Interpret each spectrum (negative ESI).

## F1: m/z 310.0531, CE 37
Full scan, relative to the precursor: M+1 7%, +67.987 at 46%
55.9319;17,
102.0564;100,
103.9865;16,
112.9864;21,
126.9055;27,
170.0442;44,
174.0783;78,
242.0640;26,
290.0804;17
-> Ranked ion formulas (unconfirmed): C8H12N3O10- (66% of fragment height). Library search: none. Eluted at 31.9 min.

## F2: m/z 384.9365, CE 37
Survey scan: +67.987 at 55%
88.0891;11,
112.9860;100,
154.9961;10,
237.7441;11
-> Likely inorganic or metal-containing ion. Eluted at 32.0 min.

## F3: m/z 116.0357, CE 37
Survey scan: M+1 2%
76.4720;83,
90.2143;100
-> The ion is C4H6NO3-. A better scan would help confirm this. Much of the strong signal is not assigned to this ion. Eluted at 31.9 min.

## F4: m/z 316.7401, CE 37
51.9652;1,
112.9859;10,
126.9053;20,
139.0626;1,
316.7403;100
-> Likely inorganic or metal-containing ion. Eluted at 32.2 min.

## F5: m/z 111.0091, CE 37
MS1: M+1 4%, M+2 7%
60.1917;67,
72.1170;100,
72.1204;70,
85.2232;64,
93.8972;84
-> The ion is C5H3O3-. A better scan would help confirm this. Much of the strong signal is not assigned to this ion. Eluted at 32.1 min.

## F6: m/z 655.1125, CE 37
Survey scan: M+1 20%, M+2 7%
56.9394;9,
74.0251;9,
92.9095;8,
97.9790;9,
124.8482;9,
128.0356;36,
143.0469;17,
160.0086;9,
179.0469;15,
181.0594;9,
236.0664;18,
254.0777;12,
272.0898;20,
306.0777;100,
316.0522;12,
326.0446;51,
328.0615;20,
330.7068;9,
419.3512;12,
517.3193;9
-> No formula scored well. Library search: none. Eluted at 32.1 min.

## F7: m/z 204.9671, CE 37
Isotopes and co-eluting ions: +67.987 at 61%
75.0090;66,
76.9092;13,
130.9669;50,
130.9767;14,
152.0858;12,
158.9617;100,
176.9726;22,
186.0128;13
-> Likely inorganic or metal-containing ion. Eluted at 31.8 min.

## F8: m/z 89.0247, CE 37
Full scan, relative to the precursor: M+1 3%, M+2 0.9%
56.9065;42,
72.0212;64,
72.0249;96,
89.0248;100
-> The ion is C3H5O3-. Eluted at 32.2 min.

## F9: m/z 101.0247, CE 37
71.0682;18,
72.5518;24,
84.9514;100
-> Best ion formula, uncertain: C4H5O3-. A better scan would help confirm this. The spectrum may be mixed. Eluted at 32.3 min.

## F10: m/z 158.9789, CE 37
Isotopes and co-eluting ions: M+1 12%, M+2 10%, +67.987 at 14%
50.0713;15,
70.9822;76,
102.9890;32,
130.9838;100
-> Likely inorganic or metal-containing ion. Eluted at 31.9 min.

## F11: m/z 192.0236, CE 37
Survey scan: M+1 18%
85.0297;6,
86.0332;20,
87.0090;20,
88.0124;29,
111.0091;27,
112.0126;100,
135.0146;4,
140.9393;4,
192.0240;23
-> The ion is C6H7O7-. What was isolated is the M+1 isotope of that ion. Eluted at 32.1 min.

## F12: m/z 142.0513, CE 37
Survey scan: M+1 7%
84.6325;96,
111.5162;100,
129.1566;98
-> The ion is C6H8NO3-. Another ion of the same compound would help confirm this. Much of the strong signal is not assigned to this ion. Eluted at 31.9 min.

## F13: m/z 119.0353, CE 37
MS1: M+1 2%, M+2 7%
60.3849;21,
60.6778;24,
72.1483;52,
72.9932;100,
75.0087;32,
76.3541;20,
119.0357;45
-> The ion is C4H7O4-. Eluted at 31.9 min.
Peak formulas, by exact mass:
- 119.0357: C4H7O4- precursor
- 75.0087: C2H3O3-
- 72.9932: C2HO3-

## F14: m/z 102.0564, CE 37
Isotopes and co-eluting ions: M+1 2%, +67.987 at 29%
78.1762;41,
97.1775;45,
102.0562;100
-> Best ion formula, uncertain: C4H8NO2-. May be an in-source fragment. Eluted at 32.2 min.

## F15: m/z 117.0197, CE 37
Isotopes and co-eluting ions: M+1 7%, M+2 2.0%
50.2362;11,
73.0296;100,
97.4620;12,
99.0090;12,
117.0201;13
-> The ion is C4H5O4-. Eluted at 32.2 min.
Peak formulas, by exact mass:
- 117.0201: C4H5O4- precursor
- 99.0090: C4H3O3-
- 73.0296: C3H5O2-

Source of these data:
Source: Mus musculus
Mass spectrometer: Thermo Q Exactive Plus Orbitrap
Sample metadata: time: 60 min after glutamine; treatment: 5 mM glutamine resupply after glutamine-free medium; material: primary hepatocytes; genotype: wild type; chromatography: Other; HILICpak VT50 2D column (150 mm x 2.0 mm, 5 µm particle size, Shodex, Japan)
Study: GLS2KO vs WT mouse hepatocytes
